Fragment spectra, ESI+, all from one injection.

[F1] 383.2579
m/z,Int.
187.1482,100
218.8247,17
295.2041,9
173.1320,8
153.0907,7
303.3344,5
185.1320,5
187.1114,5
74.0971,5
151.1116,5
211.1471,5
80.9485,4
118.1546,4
Candidate ion formulas, none certain: C25H35O3+ (25% of fragment height). Observed at 637 s.

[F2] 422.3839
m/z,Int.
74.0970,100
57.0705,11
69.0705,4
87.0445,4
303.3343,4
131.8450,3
Unassigned. Observed at 616 s.

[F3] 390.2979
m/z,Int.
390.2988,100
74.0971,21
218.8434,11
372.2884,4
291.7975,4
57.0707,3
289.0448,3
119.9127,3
Precursor loses H2O to 372.2884. Observed at 579 s.

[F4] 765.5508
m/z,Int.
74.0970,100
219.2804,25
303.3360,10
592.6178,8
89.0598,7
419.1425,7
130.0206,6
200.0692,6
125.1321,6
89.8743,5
Unassigned. Observed at 600 s.

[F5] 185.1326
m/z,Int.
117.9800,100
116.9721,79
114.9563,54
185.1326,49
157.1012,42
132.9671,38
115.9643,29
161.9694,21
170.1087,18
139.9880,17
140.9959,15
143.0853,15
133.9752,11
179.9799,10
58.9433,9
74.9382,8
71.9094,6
Ion formula C14H17+; adduct and structure open. This ion alone may not settle the call. Some main peaks are unassigned, so the spectrum may be mixed. Observed at 576 s.

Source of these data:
Acquired on: Q Exactive HF
Sample: run type: blank
Dataset: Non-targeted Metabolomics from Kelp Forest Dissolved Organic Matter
